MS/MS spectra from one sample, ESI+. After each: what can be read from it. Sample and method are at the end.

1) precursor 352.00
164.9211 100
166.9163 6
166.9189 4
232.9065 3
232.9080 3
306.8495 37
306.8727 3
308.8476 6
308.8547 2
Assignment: Reads as inorganic or metal-containing ion. Estimated probability 0.80. Retention time: 0.3 min.

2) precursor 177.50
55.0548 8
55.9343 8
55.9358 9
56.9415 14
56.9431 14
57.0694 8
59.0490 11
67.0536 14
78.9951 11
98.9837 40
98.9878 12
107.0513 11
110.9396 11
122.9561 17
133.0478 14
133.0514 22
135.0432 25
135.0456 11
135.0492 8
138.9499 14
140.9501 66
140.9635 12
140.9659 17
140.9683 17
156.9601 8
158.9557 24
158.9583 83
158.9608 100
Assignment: Reads as inorganic or metal-containing ion. This scan alone may not settle the call. Estimated probability 0.78. Retention time: 2.8 min.

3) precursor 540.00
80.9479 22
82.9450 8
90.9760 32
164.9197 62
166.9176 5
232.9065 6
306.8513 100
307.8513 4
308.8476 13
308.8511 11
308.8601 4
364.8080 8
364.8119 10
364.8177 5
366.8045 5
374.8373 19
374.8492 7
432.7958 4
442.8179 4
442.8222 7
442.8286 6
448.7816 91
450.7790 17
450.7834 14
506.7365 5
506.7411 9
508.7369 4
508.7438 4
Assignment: Reads as inorganic or metal-containing ion. Estimated probability 0.80. Retention time: 0.3 min.

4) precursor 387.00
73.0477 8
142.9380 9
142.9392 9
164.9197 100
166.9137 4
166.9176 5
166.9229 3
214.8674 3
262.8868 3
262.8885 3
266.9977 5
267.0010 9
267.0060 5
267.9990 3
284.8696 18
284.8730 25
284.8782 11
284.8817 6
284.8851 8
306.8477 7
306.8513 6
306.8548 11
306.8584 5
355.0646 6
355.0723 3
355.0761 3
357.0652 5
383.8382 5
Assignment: Reads as inorganic or metal-containing ion. Estimated probability 0.80. Retention time: 0.4 min.

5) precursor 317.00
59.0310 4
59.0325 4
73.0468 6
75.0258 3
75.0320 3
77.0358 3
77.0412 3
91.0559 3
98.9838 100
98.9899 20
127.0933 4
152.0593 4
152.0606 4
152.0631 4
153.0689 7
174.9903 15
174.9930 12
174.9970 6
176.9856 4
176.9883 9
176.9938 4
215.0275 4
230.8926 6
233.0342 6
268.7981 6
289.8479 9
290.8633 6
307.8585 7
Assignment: Reads as inorganic or metal-containing ion. This scan alone may not settle the call. Estimated probability 0.78. Retention time: 0.2 min.

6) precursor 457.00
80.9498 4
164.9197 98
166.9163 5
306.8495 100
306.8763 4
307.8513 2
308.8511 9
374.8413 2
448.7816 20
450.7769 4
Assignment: Reads as inorganic or metal-containing ion. Estimated probability 0.80. Retention time: 0.4 min.

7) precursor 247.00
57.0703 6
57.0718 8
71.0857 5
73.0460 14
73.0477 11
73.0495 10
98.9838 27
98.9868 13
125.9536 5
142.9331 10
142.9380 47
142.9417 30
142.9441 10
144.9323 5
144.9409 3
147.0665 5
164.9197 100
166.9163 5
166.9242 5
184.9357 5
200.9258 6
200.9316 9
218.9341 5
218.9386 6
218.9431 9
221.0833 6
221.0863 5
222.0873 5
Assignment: Reads as inorganic or metal-containing ion. This scan alone may not settle the call. Estimated probability 0.78. Retention time: 0.4 min.

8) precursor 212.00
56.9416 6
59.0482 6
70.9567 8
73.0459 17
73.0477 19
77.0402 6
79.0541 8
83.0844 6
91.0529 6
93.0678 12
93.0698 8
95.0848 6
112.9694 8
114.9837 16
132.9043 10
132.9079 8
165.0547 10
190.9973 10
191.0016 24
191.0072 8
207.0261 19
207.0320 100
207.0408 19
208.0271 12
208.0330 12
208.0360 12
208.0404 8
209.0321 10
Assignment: Likely iron adduct ion: FeC8H9N2Na+. This scan alone may not settle the call. Estimated probability 0.81. Retention time: 2.1 min.

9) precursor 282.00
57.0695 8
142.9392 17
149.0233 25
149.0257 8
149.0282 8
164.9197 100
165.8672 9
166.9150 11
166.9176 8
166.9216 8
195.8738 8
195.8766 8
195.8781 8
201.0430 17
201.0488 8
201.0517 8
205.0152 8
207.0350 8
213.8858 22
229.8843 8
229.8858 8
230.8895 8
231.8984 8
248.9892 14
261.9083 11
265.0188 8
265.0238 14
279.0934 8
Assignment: Reads as inorganic or metal-containing ion. This scan alone may not settle the call. Estimated probability 0.78. Retention time: 0.4 min.

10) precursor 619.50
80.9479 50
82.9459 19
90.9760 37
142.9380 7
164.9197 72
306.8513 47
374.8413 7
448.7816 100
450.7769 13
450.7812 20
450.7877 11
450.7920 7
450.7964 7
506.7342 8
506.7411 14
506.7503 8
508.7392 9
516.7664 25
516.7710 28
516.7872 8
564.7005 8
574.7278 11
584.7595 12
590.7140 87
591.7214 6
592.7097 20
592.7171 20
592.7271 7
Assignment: Reads as inorganic or metal-containing ion. Estimated probability 0.80. Retention time: 0.3 min.

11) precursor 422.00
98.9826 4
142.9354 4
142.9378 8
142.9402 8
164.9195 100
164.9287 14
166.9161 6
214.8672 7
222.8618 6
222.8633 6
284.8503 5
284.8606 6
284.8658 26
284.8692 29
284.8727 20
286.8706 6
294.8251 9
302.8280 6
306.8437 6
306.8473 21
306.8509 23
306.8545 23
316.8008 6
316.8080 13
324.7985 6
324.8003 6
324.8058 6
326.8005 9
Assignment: Reads as inorganic or metal-containing ion. Estimated probability 0.80. Retention time: 0.4 min.

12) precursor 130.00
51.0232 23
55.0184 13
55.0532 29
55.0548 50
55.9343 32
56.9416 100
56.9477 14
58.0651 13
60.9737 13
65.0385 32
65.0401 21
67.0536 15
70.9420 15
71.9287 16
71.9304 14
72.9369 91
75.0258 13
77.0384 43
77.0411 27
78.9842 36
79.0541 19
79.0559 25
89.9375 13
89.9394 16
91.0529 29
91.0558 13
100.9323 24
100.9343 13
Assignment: Reads as inorganic or metal-containing ion. This scan alone may not settle the call. Estimated probability 0.78. Retention time: 2.2 min.

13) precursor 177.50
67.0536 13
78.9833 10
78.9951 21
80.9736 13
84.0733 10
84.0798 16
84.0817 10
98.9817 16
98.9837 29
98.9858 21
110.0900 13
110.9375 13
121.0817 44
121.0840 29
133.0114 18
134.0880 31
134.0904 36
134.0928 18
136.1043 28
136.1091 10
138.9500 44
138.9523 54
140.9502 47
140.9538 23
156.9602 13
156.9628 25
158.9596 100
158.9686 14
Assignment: Reads as inorganic or metal-containing ion. This scan alone may not settle the call. Estimated probability 0.78. Retention time: 1.2 min.

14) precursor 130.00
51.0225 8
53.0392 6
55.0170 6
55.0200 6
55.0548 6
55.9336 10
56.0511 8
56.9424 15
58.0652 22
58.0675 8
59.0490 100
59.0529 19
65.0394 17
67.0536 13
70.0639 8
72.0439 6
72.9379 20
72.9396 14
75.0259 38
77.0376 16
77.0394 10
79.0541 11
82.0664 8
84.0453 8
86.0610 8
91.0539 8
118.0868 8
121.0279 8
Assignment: Unknown. Retention time: 0.5 min.

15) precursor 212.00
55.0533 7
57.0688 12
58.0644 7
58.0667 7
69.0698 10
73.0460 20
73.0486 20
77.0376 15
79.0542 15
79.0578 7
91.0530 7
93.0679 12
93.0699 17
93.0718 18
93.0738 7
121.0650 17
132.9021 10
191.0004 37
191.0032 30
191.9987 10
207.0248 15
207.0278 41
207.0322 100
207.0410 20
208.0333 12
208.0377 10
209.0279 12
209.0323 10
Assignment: No confident match or formula. Retention time: 2.8 min.

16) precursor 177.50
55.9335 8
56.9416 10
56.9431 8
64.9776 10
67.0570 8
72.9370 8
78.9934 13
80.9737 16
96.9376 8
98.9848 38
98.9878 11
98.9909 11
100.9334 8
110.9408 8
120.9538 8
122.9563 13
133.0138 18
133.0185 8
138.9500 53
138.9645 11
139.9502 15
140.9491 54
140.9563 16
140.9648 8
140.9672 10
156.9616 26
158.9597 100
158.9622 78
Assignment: Reads as inorganic or metal-containing ion. Estimated probability 0.80. Retention time: 0.1 min.

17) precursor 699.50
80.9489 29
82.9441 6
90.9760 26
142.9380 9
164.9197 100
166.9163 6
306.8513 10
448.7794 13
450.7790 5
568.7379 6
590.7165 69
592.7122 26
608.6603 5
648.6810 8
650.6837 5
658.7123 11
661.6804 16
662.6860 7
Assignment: Reads as inorganic or metal-containing ion. Estimated probability 0.80. Retention time: 0.3 min.

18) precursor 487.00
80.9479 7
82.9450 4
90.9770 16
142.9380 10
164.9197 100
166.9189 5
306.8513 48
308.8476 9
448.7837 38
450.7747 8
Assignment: Reads as inorganic or metal-containing ion. Estimated probability 0.80. Retention time: 0.3 min.

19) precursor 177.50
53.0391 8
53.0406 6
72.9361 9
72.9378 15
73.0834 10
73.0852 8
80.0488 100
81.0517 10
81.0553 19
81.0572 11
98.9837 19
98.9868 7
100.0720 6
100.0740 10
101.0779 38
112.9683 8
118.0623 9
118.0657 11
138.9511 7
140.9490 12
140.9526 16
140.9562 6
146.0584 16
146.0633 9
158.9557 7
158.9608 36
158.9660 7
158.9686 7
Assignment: Not annotated. Retention time: 1.6 min.

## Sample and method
Run type: blank
Method: in-house method, reversed-phase LC-HRMS
Keywords: Network
Repository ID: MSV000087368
